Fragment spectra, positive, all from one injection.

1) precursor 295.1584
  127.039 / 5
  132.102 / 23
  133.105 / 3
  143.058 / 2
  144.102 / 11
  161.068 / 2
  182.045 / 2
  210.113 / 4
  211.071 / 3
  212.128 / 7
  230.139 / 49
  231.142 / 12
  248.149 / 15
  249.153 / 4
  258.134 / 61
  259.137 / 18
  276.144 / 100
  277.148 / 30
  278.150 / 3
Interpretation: C12H24NO7+; most likely C12H23NO7 as [M+H]+. No structure assigned. Class: Carboxylic acids and derivatives. What was isolated is the M+1 isotope of that ion. (p = 0.92). RT = 0.6 min

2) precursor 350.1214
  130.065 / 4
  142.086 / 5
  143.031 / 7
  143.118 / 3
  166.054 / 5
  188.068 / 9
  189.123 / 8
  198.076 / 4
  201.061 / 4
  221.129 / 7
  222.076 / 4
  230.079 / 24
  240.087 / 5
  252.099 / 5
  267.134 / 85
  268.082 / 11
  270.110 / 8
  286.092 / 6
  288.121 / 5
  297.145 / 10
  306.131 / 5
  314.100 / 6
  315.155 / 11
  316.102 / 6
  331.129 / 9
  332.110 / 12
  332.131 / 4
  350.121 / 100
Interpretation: The ion is C15H21NNaO7+. RT = 0.6 min

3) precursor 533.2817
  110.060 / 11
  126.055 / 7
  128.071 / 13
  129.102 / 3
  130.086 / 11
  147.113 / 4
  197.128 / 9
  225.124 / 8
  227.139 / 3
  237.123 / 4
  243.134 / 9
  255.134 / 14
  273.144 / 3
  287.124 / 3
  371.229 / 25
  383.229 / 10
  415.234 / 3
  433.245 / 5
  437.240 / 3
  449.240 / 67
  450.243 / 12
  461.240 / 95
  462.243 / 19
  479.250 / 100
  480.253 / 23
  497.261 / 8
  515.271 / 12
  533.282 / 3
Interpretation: Precursor loses H2O to 515.271, 3 H2O to 479.250, C6H10O5 to 371.229. Low-mass fragments fit 130.086 C6H12NO2+, 128.071 C6H10NO2+, 126.055 C6H8NO2+, 110.060 C6H8NO+. RT = 0.7 min

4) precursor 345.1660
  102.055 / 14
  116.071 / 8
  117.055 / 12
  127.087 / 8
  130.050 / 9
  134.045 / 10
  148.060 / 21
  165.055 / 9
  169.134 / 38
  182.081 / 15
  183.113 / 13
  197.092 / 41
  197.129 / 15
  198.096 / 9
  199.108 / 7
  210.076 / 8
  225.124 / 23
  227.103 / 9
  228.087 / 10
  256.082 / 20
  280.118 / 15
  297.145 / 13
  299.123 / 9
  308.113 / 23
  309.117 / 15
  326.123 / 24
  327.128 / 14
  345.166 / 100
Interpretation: C15H25N2O7+; most likely C15H24N2O7 as [M+H]+. No structure assigned. (p = 0.87). RT = 0.7 min.
Annotated peaks: m/z 345.166 C15H25N2O7+ precursor; m/z 299.123 C13H19N2O6+; m/z 297.145 C14H21N2O5+; m/z 280.118 C14H18NO5+; m/z 256.082 C11H14NO6+; m/z 228.087 C10H14NO5+; m/z 227.103 C10H15N2O4+; m/z 225.124 C11H17N2O3+; m/z 210.076 C10H12NO4+; m/z 199.108 C9H15N2O3+; m/z 197.129 C10H17N2O2+; m/z 197.092 C9H13N2O3+; m/z 183.113 C9H15N2O2+; m/z 182.081 C9H12NO3+; m/z 169.134 C9H17N2O+; m/z 165.055 C9H9O3+; m/z 148.060 C5H10NO4+; m/z 134.045 C4H8NO4+; m/z 130.050 C5H8NO3+; m/z 127.087 C6H11N2O+; m/z 117.055 C5H9O3+; m/z 116.071 C5H10NO2+; m/z 102.055 C4H8NO2+

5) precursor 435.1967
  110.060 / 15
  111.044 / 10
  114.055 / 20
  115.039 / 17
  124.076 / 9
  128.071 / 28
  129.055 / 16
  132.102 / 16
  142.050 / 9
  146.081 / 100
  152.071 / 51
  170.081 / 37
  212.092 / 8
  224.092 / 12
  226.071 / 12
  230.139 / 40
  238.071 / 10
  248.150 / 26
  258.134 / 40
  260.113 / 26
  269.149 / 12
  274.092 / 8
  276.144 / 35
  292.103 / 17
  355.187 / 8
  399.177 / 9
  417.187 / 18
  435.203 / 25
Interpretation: C18H31N2O10+; most likely C18H30N2O10 as [M+H]+. No structure assigned. This scan alone may not settle the call. (p = 0.72). RT = 0.7 min.
Annotated peaks: m/z 435.203 C18H31N2O10+ precursor; m/z 417.187 C18H29N2O9+; m/z 399.177 C18H27N2O8+; m/z 355.187 C17H27N2O6+; m/z 292.103 C11H18NO8+; m/z 276.144 C12H22NO6+; m/z 274.092 C11H16NO7+; m/z 269.149 C13H21N2O4+; m/z 260.113 C11H18NO6+; m/z 258.134 C12H20NO5+; m/z 248.150 C11H22NO5+; m/z 238.071 C11H12NO5+; m/z 230.139 C11H20NO4+; m/z 226.071 C10H12NO5+; m/z 224.092 C11H14NO4+; m/z 212.092 C10H14NO4+; m/z 170.081 C8H12NO3+; m/z 152.071 C8H10NO2+; m/z 146.081 C6H12NO3+; m/z 142.050 C6H8NO3+; m/z 132.102 C6H14NO2+; m/z 129.055 C6H9O3+; m/z 128.071 C6H10NO2+; m/z 124.076 C7H10NO+; m/z 115.039 C5H7O3+; m/z 114.055 C5H8NO2+; m/z 111.044 C6H7O2+; m/z 110.060 C6H8NO+

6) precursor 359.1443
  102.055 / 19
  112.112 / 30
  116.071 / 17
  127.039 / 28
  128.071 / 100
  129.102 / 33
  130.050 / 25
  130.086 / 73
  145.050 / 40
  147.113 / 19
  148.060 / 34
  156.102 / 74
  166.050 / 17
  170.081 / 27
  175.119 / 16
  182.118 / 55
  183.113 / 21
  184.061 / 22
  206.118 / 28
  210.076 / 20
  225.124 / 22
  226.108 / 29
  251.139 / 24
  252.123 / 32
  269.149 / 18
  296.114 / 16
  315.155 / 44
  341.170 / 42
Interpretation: Precursor loses CO2 to 315.155, C6H8O6 to 183.113. Low-mass fragments fit 170.081 C8H12NO3+, 156.102 C8H14NO2+, 147.113 C6H15N2O2+, 145.050 C6H9O4+, 130.086 C6H12NO2+, 130.050 C5H8NO3+, 129.102 C6H13N2O+, 128.071 C6H10NO2+, 127.039 C6H7O3+, 116.071 C5H10NO2+, 112.112 C7H14N+, 102.055 C4H8NO2+. Ranked ion formulas (unconfirmed): C15H23N2O8+ (score 0.20, explains 95%). RT = 0.7 min

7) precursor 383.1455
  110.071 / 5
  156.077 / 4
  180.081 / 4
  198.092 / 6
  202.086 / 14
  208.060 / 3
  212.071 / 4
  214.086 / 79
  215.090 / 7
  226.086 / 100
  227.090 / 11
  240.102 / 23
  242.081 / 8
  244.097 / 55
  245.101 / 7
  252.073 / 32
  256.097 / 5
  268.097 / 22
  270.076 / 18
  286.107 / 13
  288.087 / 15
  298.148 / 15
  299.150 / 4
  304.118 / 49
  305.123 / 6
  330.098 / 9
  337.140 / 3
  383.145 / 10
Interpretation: C17H23N2O8+; most likely C17H22N2O8 as [M+H]+. No structure assigned. This scan alone may not settle the call. (p = 0.74). RT = 0.8 min.
Annotated peaks: m/z 383.145 C17H23N2O8+ precursor; m/z 330.098 C17H16NO6+; m/z 304.118 C16H18NO5+; m/z 288.087 C15H14NO5+; m/z 286.107 C16H16NO4+; m/z 270.076 C15H12NO4+; m/z 268.097 C16H14NO3+; m/z 256.097 C15H14NO3+; m/z 252.073 C11H12N2O5+•; m/z 244.097 C14H14NO3+; m/z 242.081 C14H12NO3+; m/z 240.102 C15H14NO2+; m/z 226.086 C14H12NO2+; m/z 214.086 C13H12NO2+; m/z 202.086 C12H12NO2+; m/z 198.092 C13H12NO+

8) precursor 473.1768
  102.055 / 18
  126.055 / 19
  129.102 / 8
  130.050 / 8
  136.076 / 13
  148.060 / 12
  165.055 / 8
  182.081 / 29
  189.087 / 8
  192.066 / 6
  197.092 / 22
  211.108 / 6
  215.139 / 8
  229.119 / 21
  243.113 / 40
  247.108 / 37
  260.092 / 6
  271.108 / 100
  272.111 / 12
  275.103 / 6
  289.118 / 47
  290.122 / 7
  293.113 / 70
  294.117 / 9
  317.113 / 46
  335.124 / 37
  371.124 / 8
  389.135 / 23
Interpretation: C20H29N2O11+; most likely C20H28N2O11 as [M+H]+. No structure assigned. (p = 0.89). RT = 0.9 min.
Annotated peaks: m/z 389.135 C19H21N2O7+; m/z 371.124 C19H19N2O6+; m/z 335.124 C16H19N2O6+; m/z 293.113 C14H17N2O5+; m/z 289.118 C15H17N2O4+; m/z 275.103 C14H15N2O4+; m/z 260.092 C14H14NO4+; m/z 247.108 C13H15N2O3+; m/z 243.113 C14H15N2O2+; m/z 229.119 C10H17N2O4+; m/z 215.139 C10H19N2O3+; m/z 211.108 C10H15N2O3+; m/z 197.092 C9H13N2O3+; m/z 192.066 C10H10NO3+; m/z 189.087 C7H13N2O4+; m/z 182.081 C9H12NO3+; m/z 165.055 C9H9O3+; m/z 148.060 C5H10NO4+; m/z 136.076 C8H10NO+; m/z 130.050 C5H8NO3+; m/z 129.102 C6H13N2O+; m/z 126.055 C6H8NO2+; m/z 102.055 C4H8NO2+

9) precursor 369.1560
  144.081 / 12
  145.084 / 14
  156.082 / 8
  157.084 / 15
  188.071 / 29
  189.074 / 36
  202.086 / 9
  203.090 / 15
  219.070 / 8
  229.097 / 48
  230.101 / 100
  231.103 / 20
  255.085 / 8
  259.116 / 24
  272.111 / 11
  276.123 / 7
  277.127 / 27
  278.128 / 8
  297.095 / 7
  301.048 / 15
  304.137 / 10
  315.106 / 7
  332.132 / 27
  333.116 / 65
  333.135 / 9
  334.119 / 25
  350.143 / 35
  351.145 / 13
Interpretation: C19H21N4O4+; most likely C19H20N4O4 as [M+H]+. No structure assigned. (p = 0.77). RT = 1.0 min.
Annotated peaks: m/z 276.123 C15H18NO4+; m/z 230.101 C8H14N4O4+•; m/z 229.097 C13H13N2O2+; m/z 202.086 C12H12NO2+; m/z 188.071 C11H10NO2+; m/z 156.082 C11H10N+; m/z 144.081 C10H10N+

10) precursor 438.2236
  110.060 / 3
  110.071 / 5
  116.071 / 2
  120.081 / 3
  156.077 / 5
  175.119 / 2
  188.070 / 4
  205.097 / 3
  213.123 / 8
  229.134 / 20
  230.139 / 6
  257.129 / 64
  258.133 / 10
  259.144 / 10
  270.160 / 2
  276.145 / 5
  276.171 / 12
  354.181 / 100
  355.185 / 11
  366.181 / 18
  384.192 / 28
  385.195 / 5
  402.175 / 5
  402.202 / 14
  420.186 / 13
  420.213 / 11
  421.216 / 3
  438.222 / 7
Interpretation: C21H32N3O7+; most likely C21H31N3O7 as [M+H]+. No structure assigned. (p = 0.74). RT = 1.0 min.
Annotated peaks: m/z 438.222 C21H32N3O7+ precursor; m/z 420.213 C21H30N3O6+; m/z 402.202 C21H28N3O5+; m/z 384.192 C21H26N3O4+; m/z 366.181 C21H24N3O3+; m/z 354.181 C20H24N3O3+; m/z 276.171 C15H22N3O2+; m/z 276.145 C12H22NO6+; m/z 259.144 C15H19N2O2+; m/z 257.129 C15H17N2O2+; m/z 229.134 C14H17N2O+; m/z 213.123 C10H17N2O3+; m/z 188.070 C11H10NO2+; m/z 156.077 C6H10N3O2+; m/z 110.071 C5H8N3+

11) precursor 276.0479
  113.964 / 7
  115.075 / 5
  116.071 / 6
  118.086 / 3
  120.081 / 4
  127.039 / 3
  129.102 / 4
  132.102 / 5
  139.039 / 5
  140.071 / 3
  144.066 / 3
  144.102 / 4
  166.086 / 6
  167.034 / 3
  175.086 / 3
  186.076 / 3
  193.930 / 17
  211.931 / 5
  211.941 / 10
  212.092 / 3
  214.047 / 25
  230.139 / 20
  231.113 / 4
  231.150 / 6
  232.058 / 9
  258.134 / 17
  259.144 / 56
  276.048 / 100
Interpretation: The ion is C11H11NNaO6+. Another ion of the same compound would help confirm this. RT = 1.1 min

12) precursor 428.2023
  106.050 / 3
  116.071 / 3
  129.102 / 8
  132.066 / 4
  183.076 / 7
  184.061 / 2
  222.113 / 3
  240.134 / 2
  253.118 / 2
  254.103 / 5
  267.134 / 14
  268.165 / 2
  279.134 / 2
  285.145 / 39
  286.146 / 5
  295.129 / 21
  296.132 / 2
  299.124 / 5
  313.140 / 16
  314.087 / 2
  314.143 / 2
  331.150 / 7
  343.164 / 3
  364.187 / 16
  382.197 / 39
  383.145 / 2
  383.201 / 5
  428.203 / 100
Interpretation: C19H30N3O8+; most likely C19H29N3O8 as [M+H]+. No structure assigned. (p = 0.85). RT = 1.4 min.
Annotated peaks: m/z 428.203 C19H30N3O8+ precursor; m/z 383.145 C17H23N2O8+; m/z 382.197 C18H28N3O6+; m/z 364.187 C18H26N3O5+; m/z 331.150 C14H23N2O7+; m/z 314.087 C13H16NO8+; m/z 313.140 C14H21N2O6+; m/z 299.124 C13H19N2O6+; m/z 295.129 C14H19N2O5+; m/z 285.145 C13H21N2O5+; m/z 279.134 C14H19N2O4+; m/z 268.165 C13H22N3O3+; m/z 267.134 C13H19N2O4+; m/z 254.103 C12H16NO5+; m/z 253.118 C12H17N2O4+; m/z 240.134 C11H18N3O3+; m/z 222.113 C12H16NO3+; m/z 184.061 C8H10NO4+; m/z 183.076 C8H11N2O3+; m/z 132.066 C5H10NO3+; m/z 129.102 C6H13N2O+; m/z 116.071 C5H10NO2+; m/z 106.050 C3H8NO3+

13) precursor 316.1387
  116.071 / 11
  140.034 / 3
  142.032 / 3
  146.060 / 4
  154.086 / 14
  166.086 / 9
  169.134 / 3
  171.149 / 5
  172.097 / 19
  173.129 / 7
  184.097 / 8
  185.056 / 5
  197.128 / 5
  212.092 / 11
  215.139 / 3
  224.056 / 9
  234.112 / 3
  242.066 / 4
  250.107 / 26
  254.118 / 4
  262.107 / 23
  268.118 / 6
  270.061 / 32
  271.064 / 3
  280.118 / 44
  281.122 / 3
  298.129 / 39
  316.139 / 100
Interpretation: Best ion formula, uncertain: C14H22NO7+. (p = 0.52). RT = 1.6 min.
Annotated peaks: m/z 316.139 C14H22NO7+ precursor; m/z 298.129 C14H20NO6+; m/z 280.118 C14H18NO5+; m/z 268.118 C13H18NO5+; m/z 262.107 C14H16NO4+; m/z 250.107 C13H16NO4+; m/z 242.066 C10H12NO6+; m/z 234.112 C13H16NO3+; m/z 212.092 C10H14NO4+; m/z 184.097 C9H14NO3+; m/z 172.097 C8H14NO3+; m/z 166.086 C9H12NO2+; m/z 154.086 C8H12NO2+; m/z 146.060 C9H8NO+; m/z 140.034 C6H6NO3+; m/z 116.071 C5H10NO2+

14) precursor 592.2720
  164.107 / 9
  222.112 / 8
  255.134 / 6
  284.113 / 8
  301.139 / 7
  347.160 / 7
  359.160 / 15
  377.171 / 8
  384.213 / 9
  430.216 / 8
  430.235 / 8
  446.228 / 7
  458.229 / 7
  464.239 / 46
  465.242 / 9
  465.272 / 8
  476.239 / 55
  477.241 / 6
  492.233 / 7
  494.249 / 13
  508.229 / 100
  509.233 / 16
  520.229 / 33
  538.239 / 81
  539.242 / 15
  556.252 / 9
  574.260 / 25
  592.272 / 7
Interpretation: C26H38N7O9+; most likely C26H37N7O9 as [M+H]+. No structure assigned. This scan alone may not settle the call. (p = 0.75). RT = 1.7 min.
Ranked candidates for C26H37N7O9 [M+H]+: CC(NC(=O)CNC(=O)C1CC(O)CN1C(=O)C(Cc1ccccc1)NC(=O)CN)C(=O)NC(C)C(=O)NCC(=O)O (in silico), p=10%; none of these, p=90%
Annotated peaks: m/z 592.272 C26H38N7O9+ precursor; m/z 574.260 C26H36N7O8+; m/z 556.252 C26H34N7O7+; m/z 494.249 C24H36N3O8+; m/z 465.272 C23H37N4O6+; m/z 446.228 C23H32N3O6+; m/z 384.213 C18H30N3O6+; m/z 377.171 C19H25N2O6+; m/z 359.160 C19H23N2O5+; m/z 347.160 C18H23N2O5+; m/z 301.139 C13H21N2O6+; m/z 284.113 C13H18NO6+; m/z 255.134 C12H19N2O4+; m/z 222.112 C12H16NO3+; m/z 164.107 C10H14NO+

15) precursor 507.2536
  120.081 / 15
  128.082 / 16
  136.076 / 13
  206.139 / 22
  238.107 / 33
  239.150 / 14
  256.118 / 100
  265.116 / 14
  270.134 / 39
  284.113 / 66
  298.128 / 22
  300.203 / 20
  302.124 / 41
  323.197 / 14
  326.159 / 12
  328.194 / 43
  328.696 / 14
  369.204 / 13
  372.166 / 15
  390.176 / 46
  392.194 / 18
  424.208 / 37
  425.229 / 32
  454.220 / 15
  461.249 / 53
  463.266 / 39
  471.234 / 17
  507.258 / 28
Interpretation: Best ion formula, uncertain: C22H39N2O11+. (p = 0.64). RT = 2.0 min.
Annotated peaks: m/z 507.258 C22H39N2O11+ precursor; m/z 471.234 C22H35N2O9+; m/z 463.266 C21H39N2O9+; m/z 461.249 C21H37N2O9+; m/z 425.229 C21H33N2O7+; m/z 392.194 C20H28N2O6+•; m/z 390.176 C17H28NO9+; m/z 372.166 C17H26NO8+; m/z 369.204 C18H29N2O6+; m/z 326.159 C16H24NO6+; m/z 323.197 C17H27N2O4+; m/z 302.124 C13H20NO7+; m/z 298.128 C14H20NO6+; m/z 284.113 C13H18NO6+; m/z 270.134 C13H20NO5+; m/z 256.118 C12H18NO5+; m/z 238.107 C12H16NO4+; m/z 206.139 C9H20NO4+; m/z 136.076 C8H10NO+; m/z 120.081 C8H10N+

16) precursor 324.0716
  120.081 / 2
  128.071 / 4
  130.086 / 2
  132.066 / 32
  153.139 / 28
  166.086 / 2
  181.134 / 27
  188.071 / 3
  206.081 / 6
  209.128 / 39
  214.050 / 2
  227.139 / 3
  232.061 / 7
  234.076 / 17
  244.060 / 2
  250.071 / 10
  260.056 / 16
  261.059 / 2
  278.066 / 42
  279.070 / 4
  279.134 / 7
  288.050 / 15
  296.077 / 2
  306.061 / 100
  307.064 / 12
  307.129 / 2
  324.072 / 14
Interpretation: C14H14NO8+; most likely C14H13NO8 as [M+H]+. No structure assigned. (p = 0.85). RT = 2.0 min.
Annotated peaks: m/z 324.072 C14H14NO8+ precursor; m/z 306.061 C14H12NO7+; m/z 288.050 C14H10NO6+; m/z 278.066 C13H12NO6+; m/z 260.056 C13H10NO5+; m/z 250.071 C12H12NO5+; m/z 234.076 C12H12NO4+; m/z 232.061 C12H10NO4+; m/z 206.081 C11H12NO3+

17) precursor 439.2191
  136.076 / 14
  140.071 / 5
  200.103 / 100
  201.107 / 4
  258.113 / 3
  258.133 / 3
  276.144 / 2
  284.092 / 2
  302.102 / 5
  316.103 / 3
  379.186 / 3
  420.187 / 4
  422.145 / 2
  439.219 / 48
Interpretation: Low-mass fragments fit 140.071 C7H10NO2+, 136.076 C8H10NO+. RT = 2.1 min

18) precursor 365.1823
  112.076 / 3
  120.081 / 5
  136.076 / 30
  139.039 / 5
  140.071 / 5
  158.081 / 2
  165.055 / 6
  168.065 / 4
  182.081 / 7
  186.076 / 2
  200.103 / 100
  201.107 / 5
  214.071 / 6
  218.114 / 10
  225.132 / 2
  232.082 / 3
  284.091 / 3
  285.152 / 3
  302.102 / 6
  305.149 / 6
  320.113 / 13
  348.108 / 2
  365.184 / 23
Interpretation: Best ion formula, uncertain: C17H25N4O5+. (p = 0.72). RT = 2.2 min.
Annotated peaks: m/z 365.184 C17H25N4O5+ precursor; m/z 305.149 C16H21N2O4+; m/z 218.114 C8H16N3O4+; m/z 214.071 C9H12NO5+; m/z 200.103 C8H14N3O3+; m/z 182.081 C9H12NO3+; m/z 168.065 C8H10NO3+; m/z 165.055 C9H9O3+; m/z 140.071 C7H10NO2+; m/z 139.039 C7H7O3+; m/z 136.076 C8H10NO+; m/z 120.081 C8H10N+

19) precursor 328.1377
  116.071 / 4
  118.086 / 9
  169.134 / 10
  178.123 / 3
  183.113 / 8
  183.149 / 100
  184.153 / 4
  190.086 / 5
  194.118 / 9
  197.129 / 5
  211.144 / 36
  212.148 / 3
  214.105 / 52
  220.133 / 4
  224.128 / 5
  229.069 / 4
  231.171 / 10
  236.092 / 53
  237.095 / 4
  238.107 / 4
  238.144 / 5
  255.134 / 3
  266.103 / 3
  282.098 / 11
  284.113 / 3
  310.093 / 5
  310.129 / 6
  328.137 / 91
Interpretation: The ion is C13H23NNaO7+. Another ion of the same compound would help confirm this. RT = 2.2 min

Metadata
Organism or sample type: Streptomyces atratus
Mass spectrometer: Q Exactive
Preparation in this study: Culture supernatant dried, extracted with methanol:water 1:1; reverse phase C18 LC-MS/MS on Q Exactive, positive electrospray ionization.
Strain: Streptomyces atratus
Material: culture supernatant
Medium: R2A
Method: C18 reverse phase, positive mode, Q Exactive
Extract: methanol-water (1:1)
Study: Populus trees 153 microbial isolates
